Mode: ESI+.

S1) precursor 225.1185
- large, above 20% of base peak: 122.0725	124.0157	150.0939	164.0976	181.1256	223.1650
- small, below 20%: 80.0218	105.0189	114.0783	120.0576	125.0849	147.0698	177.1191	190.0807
Mass differences fit H2O + NH3 to 190.0807, C6H6 to 147.0698. Retention 2.3 min.

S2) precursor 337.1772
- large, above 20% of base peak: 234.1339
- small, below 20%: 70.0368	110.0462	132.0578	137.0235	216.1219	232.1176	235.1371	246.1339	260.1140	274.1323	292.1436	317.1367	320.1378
Formula candidates: C17H25N2O5+, score 0.11. Retention 2.4 min.

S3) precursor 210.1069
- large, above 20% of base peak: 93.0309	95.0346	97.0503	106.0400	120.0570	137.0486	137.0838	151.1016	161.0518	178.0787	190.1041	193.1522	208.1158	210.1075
By mass alone: 97.0503 C3H5N4+. Retention 2.4 min.

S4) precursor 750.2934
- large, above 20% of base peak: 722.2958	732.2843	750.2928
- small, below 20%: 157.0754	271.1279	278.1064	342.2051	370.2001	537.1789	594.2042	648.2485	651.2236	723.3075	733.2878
Formula candidates: C31H48N3O18+, score 0.13. Mass differences fit CO to 722.2958. By mass alone: 157.0754 C10H9N2+. Retention 2.4 min.

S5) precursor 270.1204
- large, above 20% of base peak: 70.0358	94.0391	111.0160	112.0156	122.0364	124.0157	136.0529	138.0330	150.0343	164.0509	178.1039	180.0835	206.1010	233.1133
By mass alone: 94.0391 C4H4N3+. Retention 2.4 min.

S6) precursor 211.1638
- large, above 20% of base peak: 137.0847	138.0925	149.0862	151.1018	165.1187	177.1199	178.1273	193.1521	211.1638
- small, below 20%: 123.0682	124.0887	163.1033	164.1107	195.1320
Mass differences fit H2O to 193.1521. Retention 2.5 min.

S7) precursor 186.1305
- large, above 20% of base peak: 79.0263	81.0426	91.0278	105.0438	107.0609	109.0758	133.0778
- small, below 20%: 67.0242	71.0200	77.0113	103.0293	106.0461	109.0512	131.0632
No annotation. Retention 2.6 min.

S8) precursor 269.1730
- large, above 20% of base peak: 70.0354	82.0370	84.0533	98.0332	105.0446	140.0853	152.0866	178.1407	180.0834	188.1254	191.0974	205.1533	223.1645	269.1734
By mass alone: 105.0446 C6H5N2+. Retention 2.6 min.

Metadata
Organism listed for the study: Several mushrooms species
Mass spectrometer: impact HD
Study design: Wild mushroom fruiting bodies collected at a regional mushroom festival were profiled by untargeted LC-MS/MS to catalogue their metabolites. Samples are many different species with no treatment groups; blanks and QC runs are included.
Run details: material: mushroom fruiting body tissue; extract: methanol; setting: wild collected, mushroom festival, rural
Dataset: Mount Pisgah Mushrooms 2019 Samples
Accession: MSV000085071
